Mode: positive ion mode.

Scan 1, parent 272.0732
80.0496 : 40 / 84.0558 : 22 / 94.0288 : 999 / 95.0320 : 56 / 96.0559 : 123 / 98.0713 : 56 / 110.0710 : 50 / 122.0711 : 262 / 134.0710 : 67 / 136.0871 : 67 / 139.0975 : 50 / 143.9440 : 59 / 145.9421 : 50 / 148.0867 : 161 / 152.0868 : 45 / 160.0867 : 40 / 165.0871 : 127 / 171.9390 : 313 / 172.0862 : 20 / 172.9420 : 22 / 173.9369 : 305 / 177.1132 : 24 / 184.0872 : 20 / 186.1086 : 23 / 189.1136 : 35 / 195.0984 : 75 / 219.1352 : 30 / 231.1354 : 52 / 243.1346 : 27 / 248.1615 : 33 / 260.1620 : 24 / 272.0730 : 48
Fragments with one fitting formula: 148.0867 C8H10N3+, 134.0710 C7H8N3+, 122.0711 C6H8N3+, 110.0710 C5H8N3+, 94.0288 C5H4NO+. tR 300 s.

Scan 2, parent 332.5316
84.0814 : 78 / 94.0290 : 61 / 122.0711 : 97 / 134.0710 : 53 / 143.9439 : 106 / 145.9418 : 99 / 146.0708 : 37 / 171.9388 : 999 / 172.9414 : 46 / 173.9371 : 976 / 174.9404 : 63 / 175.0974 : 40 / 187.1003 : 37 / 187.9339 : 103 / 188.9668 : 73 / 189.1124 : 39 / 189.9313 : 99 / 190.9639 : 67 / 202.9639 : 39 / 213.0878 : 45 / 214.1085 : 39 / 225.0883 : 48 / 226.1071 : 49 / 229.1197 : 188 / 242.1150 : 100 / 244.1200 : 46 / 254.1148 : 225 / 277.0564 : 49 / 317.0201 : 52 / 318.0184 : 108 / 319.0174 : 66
Fragments with one fitting formula: 122.0711 C6H8N3+, 94.0290 C5H4NO+. tR 301 s.

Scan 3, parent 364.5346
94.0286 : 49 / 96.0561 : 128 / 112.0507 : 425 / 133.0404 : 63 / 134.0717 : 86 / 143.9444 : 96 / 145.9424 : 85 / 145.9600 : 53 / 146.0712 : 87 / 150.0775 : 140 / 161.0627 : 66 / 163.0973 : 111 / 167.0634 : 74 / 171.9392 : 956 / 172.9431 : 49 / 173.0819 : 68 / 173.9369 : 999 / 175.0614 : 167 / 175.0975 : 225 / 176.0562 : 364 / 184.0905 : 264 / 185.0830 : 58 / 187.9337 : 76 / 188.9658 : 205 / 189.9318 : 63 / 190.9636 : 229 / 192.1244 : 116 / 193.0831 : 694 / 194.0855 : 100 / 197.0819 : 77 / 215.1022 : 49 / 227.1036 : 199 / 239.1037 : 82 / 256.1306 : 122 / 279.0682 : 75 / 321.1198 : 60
Fragments with one fitting formula: 163.0973 C8H11N4+, 146.0712 C8H8N3+. tR 303 s.

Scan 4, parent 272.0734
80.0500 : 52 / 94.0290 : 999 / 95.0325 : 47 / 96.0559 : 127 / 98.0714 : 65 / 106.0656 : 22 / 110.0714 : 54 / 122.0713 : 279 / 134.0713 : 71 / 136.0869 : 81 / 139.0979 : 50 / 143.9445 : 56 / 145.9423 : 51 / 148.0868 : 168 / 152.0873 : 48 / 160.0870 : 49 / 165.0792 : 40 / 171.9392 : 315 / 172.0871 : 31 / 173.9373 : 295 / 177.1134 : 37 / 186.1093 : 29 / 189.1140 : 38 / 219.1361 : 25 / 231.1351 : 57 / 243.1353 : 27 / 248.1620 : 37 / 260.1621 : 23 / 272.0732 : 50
Fragments with one fitting formula: 148.0868 C8H10N3+, 94.0290 C5H4NO+, 80.0500 C5H6N+. tR 304 s.

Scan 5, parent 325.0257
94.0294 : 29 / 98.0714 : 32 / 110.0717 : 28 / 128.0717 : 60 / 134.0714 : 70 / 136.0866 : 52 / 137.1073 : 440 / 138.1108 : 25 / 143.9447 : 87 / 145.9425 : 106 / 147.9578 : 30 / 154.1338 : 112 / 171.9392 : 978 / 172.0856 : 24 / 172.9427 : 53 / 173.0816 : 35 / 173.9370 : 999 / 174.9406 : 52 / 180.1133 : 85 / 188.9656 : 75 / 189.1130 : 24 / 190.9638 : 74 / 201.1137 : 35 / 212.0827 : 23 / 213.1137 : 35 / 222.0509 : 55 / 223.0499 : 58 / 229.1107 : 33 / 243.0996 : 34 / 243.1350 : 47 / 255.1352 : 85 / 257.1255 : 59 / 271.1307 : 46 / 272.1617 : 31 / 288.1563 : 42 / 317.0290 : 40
No annotation. tR 304 s.

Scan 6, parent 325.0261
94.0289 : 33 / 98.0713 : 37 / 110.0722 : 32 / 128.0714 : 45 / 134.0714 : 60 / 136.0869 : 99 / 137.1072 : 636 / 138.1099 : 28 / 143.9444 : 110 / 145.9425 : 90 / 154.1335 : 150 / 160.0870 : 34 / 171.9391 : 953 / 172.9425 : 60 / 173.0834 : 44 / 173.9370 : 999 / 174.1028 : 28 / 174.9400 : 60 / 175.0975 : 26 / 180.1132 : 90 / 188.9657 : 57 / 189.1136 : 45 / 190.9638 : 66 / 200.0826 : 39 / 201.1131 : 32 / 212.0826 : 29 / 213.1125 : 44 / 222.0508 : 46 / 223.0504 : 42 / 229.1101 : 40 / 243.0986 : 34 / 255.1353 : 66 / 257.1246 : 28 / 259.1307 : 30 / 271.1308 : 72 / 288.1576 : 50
Unknown. tR 306 s.

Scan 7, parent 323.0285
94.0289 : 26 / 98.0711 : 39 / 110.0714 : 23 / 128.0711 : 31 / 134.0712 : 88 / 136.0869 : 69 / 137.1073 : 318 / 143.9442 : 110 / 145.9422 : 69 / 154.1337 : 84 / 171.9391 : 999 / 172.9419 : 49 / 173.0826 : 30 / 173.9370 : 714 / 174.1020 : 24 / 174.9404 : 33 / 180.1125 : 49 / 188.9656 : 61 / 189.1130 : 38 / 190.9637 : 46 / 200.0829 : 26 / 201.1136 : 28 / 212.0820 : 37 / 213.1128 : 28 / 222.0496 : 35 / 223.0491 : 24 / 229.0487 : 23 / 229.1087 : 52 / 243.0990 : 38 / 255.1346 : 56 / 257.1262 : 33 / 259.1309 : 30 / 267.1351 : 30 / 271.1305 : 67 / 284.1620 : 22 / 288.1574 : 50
Unknown. tR 306 s.

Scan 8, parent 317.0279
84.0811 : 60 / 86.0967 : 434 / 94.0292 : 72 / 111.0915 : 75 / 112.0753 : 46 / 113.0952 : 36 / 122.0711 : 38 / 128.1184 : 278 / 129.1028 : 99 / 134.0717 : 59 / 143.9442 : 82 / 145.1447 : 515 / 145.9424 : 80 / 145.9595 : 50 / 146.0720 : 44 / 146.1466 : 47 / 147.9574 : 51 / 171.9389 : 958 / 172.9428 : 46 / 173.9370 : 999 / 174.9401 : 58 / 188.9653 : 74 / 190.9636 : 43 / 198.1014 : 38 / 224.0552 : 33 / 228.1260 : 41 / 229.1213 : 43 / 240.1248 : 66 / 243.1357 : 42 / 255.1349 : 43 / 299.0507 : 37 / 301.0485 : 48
Fragments with one fitting formula: 111.0915 C6H11N2+, 94.0292 C5H4NO+, 86.0967 C5H12N+, 84.0811 C5H10N+. Possible markers: 86.0967 (leucine or isoleucine immonium). tR 306 s.

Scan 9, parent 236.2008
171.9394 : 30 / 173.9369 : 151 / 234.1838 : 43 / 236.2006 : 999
Ion formula probably C15H26NO+. A better scan would help confirm this. tR 306 s.

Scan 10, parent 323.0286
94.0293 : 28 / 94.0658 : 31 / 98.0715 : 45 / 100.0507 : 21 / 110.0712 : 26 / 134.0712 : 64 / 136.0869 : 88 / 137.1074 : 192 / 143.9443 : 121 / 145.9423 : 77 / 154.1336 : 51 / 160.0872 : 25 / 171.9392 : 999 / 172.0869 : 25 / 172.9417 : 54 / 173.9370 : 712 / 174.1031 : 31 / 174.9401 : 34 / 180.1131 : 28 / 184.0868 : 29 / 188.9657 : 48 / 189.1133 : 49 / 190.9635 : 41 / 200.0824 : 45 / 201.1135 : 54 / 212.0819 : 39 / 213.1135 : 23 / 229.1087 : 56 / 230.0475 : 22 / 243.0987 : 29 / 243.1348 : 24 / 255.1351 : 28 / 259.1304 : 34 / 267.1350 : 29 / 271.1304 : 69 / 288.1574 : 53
Not annotated. tR 307 s.

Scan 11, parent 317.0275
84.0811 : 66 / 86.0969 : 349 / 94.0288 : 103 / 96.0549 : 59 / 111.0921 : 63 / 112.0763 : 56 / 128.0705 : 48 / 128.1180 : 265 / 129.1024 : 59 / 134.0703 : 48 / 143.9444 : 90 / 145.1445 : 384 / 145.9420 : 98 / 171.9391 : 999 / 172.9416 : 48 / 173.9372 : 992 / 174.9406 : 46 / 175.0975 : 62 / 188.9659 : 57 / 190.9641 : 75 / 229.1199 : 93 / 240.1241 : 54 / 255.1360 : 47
Fragments with one fitting formula: 111.0921 C6H11N2+, 96.0549 C4H6N3+, 94.0288 C5H4NO+, 86.0969 C5H12N+, 84.0811 C5H10N+. Possible markers: 86.0969 (leucine or isoleucine immonium). tR 307 s.

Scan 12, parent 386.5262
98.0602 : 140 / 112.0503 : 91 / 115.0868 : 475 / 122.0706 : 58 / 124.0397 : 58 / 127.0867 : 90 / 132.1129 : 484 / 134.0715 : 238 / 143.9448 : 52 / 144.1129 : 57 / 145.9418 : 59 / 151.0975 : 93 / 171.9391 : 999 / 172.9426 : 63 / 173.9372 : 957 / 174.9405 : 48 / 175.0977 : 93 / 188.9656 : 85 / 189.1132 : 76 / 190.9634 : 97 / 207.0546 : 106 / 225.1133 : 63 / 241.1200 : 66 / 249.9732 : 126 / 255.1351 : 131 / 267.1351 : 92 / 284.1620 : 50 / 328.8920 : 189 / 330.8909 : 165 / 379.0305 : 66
Fragments with one fitting formula: 151.0975 C7H11N4+, 144.1129 C6H14N3O+, 132.1129 C5H14N3O+, 127.0867 C6H11N2O+, 124.0397 C6H6NO2+, 122.0706 C6H8N3+, 115.0868 C5H11N2O+, 112.0503 C4H6N3O+, 98.0602 C5H8NO+. tR 308 s.

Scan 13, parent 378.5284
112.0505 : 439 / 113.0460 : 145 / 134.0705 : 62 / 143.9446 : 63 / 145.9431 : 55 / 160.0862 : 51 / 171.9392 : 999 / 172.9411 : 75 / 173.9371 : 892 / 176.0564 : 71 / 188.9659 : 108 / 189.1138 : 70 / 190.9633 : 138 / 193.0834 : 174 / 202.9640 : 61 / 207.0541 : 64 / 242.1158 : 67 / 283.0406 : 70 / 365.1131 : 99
Fragments with one fitting formula: 160.0862 C9H10N3+, 134.0705 C7H8N3+, 112.0505 C4H6N3O+. tR 309 s.

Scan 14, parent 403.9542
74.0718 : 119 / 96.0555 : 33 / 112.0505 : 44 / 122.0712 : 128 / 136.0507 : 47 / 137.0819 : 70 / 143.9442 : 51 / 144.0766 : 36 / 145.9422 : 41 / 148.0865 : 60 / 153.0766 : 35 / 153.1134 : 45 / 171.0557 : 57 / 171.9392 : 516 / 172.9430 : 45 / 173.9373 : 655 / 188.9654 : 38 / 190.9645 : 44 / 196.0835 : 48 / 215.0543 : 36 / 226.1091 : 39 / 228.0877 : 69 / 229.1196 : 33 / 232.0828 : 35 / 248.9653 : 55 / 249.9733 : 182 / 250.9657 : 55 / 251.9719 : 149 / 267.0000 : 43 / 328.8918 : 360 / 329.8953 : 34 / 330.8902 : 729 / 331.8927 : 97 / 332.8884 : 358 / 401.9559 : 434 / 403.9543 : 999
Likely inorganic or metal-containing ion. tR 311 s.

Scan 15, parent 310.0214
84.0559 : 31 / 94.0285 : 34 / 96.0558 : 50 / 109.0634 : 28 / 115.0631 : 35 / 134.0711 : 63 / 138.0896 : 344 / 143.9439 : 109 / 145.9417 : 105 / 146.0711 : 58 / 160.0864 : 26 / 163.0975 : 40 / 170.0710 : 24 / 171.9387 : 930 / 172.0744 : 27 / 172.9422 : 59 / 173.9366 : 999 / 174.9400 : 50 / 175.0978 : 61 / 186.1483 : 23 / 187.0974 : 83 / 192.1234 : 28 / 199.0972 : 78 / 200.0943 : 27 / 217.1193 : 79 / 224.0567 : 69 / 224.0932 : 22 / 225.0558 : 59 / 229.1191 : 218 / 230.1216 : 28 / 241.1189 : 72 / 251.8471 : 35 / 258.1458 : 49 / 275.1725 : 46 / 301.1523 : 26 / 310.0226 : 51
Fragments with one fitting formula: 146.0711 C8H8N3+, 134.0711 C7H8N3+. tR 315 s.

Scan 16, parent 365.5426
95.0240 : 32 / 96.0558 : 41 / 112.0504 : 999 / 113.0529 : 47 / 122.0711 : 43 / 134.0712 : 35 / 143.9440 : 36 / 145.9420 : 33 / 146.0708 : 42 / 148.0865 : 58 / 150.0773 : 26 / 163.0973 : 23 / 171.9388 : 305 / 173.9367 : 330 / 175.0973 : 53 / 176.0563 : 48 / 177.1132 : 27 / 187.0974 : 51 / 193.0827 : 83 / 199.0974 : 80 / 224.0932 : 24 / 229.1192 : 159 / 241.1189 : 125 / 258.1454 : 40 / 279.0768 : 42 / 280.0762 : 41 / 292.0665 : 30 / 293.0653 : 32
Fragments with one fitting formula: 148.0865 C8H10N3+, 112.0504 C4H6N3O+. tR 316 s.

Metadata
Source: Agelas (sponge)
This injection: material: frozen sponge tissue; method: C18 reversed phase, positive ESI, Bruker ImpactII Qq-TOF; setting: Solomon Islands; extract: dichloromethane-methanol (1:1)
Study: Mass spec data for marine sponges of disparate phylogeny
Keywords: Marine sponge, Natural products
MassIVE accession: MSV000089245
